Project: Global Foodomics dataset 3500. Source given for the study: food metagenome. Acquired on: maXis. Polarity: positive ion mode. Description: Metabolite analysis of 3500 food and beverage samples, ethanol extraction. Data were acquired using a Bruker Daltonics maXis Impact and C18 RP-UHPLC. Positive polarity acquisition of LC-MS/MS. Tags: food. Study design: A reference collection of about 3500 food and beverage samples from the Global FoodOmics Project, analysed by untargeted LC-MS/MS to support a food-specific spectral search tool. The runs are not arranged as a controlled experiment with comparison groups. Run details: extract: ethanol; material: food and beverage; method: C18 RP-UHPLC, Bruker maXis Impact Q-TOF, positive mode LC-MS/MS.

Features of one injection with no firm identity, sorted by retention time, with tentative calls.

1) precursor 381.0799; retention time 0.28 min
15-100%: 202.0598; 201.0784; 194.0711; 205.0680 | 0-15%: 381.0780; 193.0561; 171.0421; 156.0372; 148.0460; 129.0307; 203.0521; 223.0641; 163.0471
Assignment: Tentative composition C15H18NaO10+. This scan alone may not settle the call. Estimated probability 0.81.
Assigned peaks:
  129.0307 C7H6NaO+
  171.0421 C9H8NaO2+
  194.0711 C12H11NaO+•
  202.0598 C10H11NaO3+•
  203.0521 C6H12NaO6+
  381.0780 C15H18NaO10+ (precursor)

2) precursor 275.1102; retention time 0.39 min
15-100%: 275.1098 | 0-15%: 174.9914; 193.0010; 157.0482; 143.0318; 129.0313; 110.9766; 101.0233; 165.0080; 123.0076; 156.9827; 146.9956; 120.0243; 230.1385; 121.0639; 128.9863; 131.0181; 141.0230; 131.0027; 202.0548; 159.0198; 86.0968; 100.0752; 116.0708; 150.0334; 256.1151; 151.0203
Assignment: Fragments with one fitting formula: 116.0708 C5H10NO2+, 86.0968 C5H12N+.

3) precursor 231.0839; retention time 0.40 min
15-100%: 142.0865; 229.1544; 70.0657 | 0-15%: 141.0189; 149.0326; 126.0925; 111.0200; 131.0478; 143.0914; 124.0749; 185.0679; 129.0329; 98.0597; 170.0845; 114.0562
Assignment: Fragments with one fitting formula: 70.0657 C4H8N+.

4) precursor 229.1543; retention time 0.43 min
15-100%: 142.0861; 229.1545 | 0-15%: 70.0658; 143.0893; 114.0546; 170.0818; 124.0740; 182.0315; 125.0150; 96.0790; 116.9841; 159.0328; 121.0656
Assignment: Tentatively Tmap, CC(C(=O)N1CCCC1C(=O)[O-])[N+](C)(C)C (C11H21N2O3, [M]+). Estimated probability 0.66.
Chance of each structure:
  0.66 Tmap, CC(C(=O)N1CCCC1C(=O)[O-])[N+](C)(C)C as [M]+
  0.03 C[N+](C)(C)CCC(=O)N1CCCC1C(=O)O as [M]+ (in silico)
  0.31 something else
Assigned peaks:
  70.0658 C4H8N+
  114.0546 C5H8NO2+
  121.0656 C8H9O+
  142.0861 C7H12NO2+
  170.0818 C8H12NO3+
  229.1545 C11H21N2O3+ (precursor)

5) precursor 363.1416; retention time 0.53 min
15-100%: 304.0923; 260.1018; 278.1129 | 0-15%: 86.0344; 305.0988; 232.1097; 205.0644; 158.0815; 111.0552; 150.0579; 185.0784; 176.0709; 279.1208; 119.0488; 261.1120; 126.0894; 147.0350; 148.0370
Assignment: Fragments with one fitting formula: 158.0815 C7H12NO3+, 111.0552 C5H7N2O+. Ranked ion formulas (unconfirmed): C15H19N6O5+, score 0.18.

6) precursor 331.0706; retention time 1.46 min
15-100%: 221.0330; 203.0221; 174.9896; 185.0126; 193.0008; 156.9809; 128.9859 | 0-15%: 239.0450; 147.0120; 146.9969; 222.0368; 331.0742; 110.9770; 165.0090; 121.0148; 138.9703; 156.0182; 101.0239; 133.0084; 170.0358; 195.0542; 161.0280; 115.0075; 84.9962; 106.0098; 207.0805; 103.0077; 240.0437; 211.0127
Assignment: Reads as calcium adduct ion (CaC12H19O8+). Estimated probability 0.59.

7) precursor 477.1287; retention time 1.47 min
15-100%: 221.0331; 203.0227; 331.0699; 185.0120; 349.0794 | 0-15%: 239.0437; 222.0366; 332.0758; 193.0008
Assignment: Reads as metal adduct ion. This scan alone may not settle the call. Estimated probability 0.61.

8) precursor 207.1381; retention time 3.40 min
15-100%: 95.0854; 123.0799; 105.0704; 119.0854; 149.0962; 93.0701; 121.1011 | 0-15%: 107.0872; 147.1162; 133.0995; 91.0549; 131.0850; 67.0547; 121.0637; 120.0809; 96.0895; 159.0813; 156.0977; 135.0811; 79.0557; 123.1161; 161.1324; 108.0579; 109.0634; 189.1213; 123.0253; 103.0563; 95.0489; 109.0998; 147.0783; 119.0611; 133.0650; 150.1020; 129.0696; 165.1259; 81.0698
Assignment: Likely formula C13H18O2 ([M+H]+, ion C13H19O2+). Estimated probability 0.80.
Chance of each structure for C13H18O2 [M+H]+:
  0.06 4-Oxo-b-ionone, CC(=O)C=CC1=C(C)C(=O)CCC1(C)C
  0.04 3,5,5-trimethyl-4-[(E)-3-oxobut-1-enyl]cyclohex-3-en-1-one, CC(=O)C=CC1=C(C)CC(=O)CC1(C)C
  0.90 something else
Assigned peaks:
  67.0547 C5H7+
  81.0698 C6H9+
  91.0549 C7H7+
  93.0701 C7H9+
  95.0489 C6H7O+
  95.0854 C7H11+
  105.0704 C8H9+
  119.0854 C9H11+
  121.1011 C9H13+
  123.0799 C8H11O+
  123.1161 C9H15+
  129.0696 C10H9+
  131.0850 C10H11+
  133.0650 C9H9O+
  135.0811 C9H11O+
  147.1162 C11H15+
  149.0962 C10H13O+
  159.0813 C11H11O+
  161.1324 C12H17+

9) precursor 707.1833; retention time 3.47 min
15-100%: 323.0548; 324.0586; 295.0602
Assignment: Tentative composition C32H35O18+. Estimated probability 0.80.
Assigned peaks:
  295.0602 C17H11O5+
  323.0548 C18H11O6+

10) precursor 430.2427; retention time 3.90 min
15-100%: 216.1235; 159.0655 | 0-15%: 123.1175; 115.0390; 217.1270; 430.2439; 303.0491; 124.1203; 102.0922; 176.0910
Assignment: Likely COC(=O)CCC(=O)OCCN1C(C)(C)CC(OC(=O)CCC(=O)OC)CC1(C)C (C21H35NO8, [M+H]+). Estimated probability 0.78.
Chance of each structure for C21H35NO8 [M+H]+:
  0.78 COC(=O)CCC(=O)OCCN1C(C)(C)CC(OC(=O)CCC(=O)OC)CC1(C)C
  0.22 something else
Assigned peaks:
  102.0922 C5H12NO+
  115.0390 C5H7O3+ from *C(=O)CCC(=O)OC
  123.1175 C9H15+
  159.0655 C7H11O4+ from *CCOC(=O)CCC(=O)OC
  176.0910 C7H14NO4+
  216.1235 C10H18NO4+
  430.2439 C21H36NO8+ (precursor)

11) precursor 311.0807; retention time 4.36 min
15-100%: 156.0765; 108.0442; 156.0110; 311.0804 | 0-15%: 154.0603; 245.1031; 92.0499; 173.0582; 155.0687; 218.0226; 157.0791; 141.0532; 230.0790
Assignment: Likely Sulfadimethoxine, COc1cc(NS(=O)(=O)c2ccc(N)cc2)nc(OC)n1 (C12H14N4O4S, [M+H]+). Estimated probability 0.79.
Chance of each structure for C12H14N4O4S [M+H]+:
  0.79 Sulfadimethoxine, COc1cc(NS(=O)(=O)c2ccc(N)cc2)nc(OC)n1
  0.09 sulphamoprine, COc1cc(OC)nc(NS(=O)(=O)c2ccc(N)cc2)n1
  0.05 Sulfadoxine, COc1ncnc(NS(=O)(=O)c2ccc(N)cc2)c1OC
  0.07 something else
Assigned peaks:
  92.0499 C6H6N+ from *c1ccc(N)cc1
  108.0442 C6H6NO+
  154.0603 C6H8N3O2+ from *Nc1cc(OC)nc(OC)n1
  156.0110 C6H6NO2S+ from *S(=O)(=O)c1ccc(N)cc1
  156.0765 C6H10N3O2+ from *Nc1cc(OC)nc(OC)n1
  218.0226 C6H8N3O4S+ from *S(=O)(=O)Nc1cc(OC)nc(OC)n1
  245.1031 C12H13N4O2+
  311.0804 C12H15N4O4S+ (precursor)

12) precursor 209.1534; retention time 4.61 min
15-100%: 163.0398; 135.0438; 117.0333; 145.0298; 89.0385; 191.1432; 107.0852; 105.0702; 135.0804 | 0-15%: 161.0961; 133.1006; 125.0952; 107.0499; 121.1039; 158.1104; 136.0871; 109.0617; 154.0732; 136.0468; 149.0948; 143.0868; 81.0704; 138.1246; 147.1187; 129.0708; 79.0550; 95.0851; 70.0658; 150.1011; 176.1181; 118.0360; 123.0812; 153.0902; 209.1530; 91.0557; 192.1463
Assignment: Likely formula C13H20O2 ([M+H]+, ion C13H21O2+). Some main peaks are unassigned, so the spectrum may be mixed.

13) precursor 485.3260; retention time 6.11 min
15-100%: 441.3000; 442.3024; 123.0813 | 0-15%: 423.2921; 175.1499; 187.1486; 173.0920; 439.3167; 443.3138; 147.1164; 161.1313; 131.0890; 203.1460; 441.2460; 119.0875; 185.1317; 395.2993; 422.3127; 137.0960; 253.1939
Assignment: Composition C30H45O5+; not identified further. This scan alone may not settle the call. Estimated probability 0.95.
Chance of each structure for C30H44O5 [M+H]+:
  0.07 CC1(C(=O)O)CCC2(C)CCC3(C)C(=CC(=O)C4C5(C)CCC(=O)OC(C)(C)C5CCC43C)C2C1
  0.04 CC1(C(=O)O)CCC2(C)CCC3(C)C(CC(=O)C4C5(C)C=C(O)C(=O)C(C)(C)C5CCC43C)C2C1
  0.89 something else
Assigned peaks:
  123.0813 C8H11O+
  137.0960 C9H13O+
  147.1164 C11H15+
  185.1317 C14H17+
  187.1486 C14H19+
  253.1939 C19H25+
  441.3000 C28H41O4+
  443.3138 C28H43O4+

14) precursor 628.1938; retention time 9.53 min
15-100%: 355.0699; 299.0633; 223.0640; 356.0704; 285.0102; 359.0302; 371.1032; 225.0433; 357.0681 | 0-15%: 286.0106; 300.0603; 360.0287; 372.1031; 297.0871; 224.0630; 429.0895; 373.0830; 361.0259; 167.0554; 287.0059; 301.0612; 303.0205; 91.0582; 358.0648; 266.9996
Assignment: Reads as siloxane background ion. Estimated probability 0.95.

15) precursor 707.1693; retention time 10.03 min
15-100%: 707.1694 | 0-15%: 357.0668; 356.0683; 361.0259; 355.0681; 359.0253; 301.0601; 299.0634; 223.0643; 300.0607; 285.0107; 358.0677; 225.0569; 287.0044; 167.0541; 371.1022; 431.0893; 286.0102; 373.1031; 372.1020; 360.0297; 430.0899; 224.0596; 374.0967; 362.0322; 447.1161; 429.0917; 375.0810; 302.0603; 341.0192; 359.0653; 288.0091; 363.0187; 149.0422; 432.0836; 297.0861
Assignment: Reads as siloxane background ion. This scan alone may not settle the call. Estimated probability 0.93.

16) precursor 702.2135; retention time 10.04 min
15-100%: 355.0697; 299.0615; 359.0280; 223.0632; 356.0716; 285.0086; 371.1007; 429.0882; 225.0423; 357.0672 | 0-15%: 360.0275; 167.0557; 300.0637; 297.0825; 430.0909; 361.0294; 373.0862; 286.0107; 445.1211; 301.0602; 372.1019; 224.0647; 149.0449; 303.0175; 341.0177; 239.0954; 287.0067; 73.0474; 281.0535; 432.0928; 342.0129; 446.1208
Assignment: Reads as siloxane background ion. Estimated probability 0.95.
